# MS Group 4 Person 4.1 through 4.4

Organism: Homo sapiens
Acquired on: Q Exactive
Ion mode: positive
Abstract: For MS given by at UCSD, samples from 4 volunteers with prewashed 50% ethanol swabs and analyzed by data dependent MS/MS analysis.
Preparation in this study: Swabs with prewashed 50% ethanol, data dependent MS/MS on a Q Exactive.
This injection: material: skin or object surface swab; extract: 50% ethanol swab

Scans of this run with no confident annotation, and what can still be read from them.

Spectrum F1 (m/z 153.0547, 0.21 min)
(93.0339 0.154) "C6H5O+"|(95.0496 0.149) "C6H7O+"|(110.0715 0.232)|(111.0443 1.000) "C6H7O2+"|(111.0796 0.278)|
(113.9639 0.407)|(125.0598 0.732) "C7H9O2+"|(131.9742 0.242)|(149.9615 0.179)|(153.0546 0.383) "C8H9O3+ (precursor)"
Result: Tentatively Vanillin, COc1cc(C=O)ccc1O or a related isomer (C8H8O3, [M+H]+).
Structure candidates for C8H8O3 [M+H]+, most likely first: 7% Vanillin, COc1cc(C=O)ccc1O; 4% Ortho-Vanillin, COc1cccc(C=O)c1O; 89% something else

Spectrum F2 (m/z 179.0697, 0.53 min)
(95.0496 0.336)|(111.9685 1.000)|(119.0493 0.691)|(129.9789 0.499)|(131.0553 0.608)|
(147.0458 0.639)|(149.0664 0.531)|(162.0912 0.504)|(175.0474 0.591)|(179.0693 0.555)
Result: Losses from the precursor: C2H4O2 to 119.0493. Fragments with one fitting formula: 95.0496 C6H7O+.

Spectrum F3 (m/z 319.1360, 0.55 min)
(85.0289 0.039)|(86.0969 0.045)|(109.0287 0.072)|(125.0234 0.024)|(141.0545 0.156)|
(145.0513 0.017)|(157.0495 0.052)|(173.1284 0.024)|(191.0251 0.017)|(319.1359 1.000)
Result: Probably not a sample metabolite as such: magnesium adduct ion, MgC14H24O5Na+.

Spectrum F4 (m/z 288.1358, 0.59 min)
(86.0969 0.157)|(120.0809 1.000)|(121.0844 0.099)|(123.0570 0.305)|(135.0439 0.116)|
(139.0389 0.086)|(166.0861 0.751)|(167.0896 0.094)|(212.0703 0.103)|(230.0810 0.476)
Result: Fragments with one fitting formula: 139.0389 C7H7O3+, 120.0809 C8H10N+, 86.0969 C5H12N+. Commonly read as 120.0809 (phenylalanine immonium), 86.0969 (leucine or isoleucine immonium), though other structures fit.

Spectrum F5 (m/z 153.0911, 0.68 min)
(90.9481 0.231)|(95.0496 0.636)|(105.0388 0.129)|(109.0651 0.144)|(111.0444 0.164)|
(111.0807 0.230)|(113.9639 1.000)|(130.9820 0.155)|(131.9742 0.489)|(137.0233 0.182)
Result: The ion is C9H13O2+. Much of the strong signal is not assigned to this ion.

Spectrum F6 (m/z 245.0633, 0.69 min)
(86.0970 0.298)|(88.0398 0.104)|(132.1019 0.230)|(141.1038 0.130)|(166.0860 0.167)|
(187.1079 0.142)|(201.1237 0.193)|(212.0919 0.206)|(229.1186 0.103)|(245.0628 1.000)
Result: Fragments with one fitting formula: 88.0398 C3H6NO2+.

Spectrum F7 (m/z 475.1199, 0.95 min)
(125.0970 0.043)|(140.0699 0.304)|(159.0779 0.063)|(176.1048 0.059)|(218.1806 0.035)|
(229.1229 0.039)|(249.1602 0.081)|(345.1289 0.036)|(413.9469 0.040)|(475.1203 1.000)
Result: The ion is C21H24NaO11+. Another ion of the same compound would help confirm this.

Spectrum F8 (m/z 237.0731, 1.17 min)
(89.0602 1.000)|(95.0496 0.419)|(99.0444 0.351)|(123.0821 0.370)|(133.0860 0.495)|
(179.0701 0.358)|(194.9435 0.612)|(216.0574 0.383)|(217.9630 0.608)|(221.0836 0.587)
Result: The ion is C10H14NaO5+. Another ion of the same compound would help confirm this. Much of the strong signal is not assigned to this ion.
